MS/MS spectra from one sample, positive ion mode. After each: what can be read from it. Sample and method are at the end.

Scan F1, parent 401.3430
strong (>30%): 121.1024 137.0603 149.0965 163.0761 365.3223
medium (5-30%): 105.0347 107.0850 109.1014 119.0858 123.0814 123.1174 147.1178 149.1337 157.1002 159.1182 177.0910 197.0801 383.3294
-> Precursor loses H2O to 383.3294, 2 H2O to 365.3223. Tentative composition C27H45O2+. Estimated probability 0.84. Retention time: 393 s.
Possible structures for C27H44O2 [M+H]+ (probability): alfacalcidol, C=C1C(=CC=C2CCCC3(C)C2CCC3C(C)CCCC(C)C)CC(O)CC1O, p=0.27; cholesta-5,7-dien-3beta,25-diol, CC(CCCC(C)(C)O)C1CCC2C3=CC=C4CC(O)CCC4(C)C3CCC21C, p=0.06; 7-Oxocholesterol, CC(C)CCCC(C)C1CCC2C3C(=O)C=C4CC(O)CCC4(C)C3CCC12C, p=0.04; CC(CCC(O)C1CC1)C1CCC2C3CC=C4CC(O)CCC4(C)C3CCC12C, p=0.03; not listed, p=0.60

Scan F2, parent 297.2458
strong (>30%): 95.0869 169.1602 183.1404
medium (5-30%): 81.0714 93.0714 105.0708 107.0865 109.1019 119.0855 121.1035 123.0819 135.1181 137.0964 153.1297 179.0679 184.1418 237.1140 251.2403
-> Precursor loses CH2O2 to 251.2403. By mass alone: 135.1181 C10H15+, 109.1019 C8H13+, 107.0865 C8H11+, 95.0869 C7H11+, 93.0714 C7H9+, 81.0714 C6H9+. Retention time: 414 s.

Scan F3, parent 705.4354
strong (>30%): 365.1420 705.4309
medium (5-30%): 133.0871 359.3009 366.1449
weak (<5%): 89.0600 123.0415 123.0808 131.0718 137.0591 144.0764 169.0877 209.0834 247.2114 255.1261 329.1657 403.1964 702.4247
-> By mass alone: 89.0600 C4H9O2+. Retention time: 406 s.

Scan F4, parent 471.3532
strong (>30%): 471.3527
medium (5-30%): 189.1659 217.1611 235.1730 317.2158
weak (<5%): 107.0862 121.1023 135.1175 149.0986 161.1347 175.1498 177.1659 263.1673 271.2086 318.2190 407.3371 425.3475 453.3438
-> Precursor loses H2O to 453.3438, CH2O2 to 425.3475, CH2O2 + H2O to 407.3371. By mass alone: 135.1175 C10H15+, 121.1023 C9H13+, 107.0862 C8H11+. Retention time: 403 s.

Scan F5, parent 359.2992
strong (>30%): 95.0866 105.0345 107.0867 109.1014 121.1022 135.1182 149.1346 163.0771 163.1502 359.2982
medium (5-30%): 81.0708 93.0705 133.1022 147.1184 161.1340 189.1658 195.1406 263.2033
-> By mass alone: 121.1022 C9H13+, 109.1014 C8H13+, 107.0867 C8H11+, 95.0866 C7H11+, 93.0705 C7H9+, 81.0708 C6H9+. Retention time: 401 s.

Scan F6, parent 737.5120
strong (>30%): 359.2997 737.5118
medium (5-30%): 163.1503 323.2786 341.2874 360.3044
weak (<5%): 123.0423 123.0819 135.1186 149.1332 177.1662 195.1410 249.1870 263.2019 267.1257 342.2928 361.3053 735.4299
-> By mass alone: 149.1332 C11H17+. Retention time: 407 s.

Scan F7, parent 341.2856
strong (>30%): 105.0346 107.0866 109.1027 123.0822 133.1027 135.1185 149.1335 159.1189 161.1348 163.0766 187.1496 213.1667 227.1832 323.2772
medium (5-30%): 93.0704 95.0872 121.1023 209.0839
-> Precursor loses H2O to 323.2772. The ion is C24H37O+. This scan alone may not settle the call. Retention time: 409 s.

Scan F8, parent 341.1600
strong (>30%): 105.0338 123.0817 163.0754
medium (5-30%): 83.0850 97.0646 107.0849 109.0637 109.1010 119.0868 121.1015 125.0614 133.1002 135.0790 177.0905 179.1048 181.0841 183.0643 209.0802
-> By mass alone: 123.0817 C8H11O+, 121.1015 C9H13+, 83.0850 C6H11+. Candidate ion formulas, none certain: C17H25O7+ (score 0.60, explains 92%); C18H21N4O3+ (score 0.31, explains 92%). If right, neutral C17H24O7, [M+H]+. Retention time: 392 s.

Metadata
Species: Homo sapiens
Mass spectrometer: maXis
Method: C18 RP-UHPLC, positive ESI, Bruker maXis Impact HD
Extract: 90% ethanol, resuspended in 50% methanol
Material: feces (swab extract)
Project: feeding study
Accession: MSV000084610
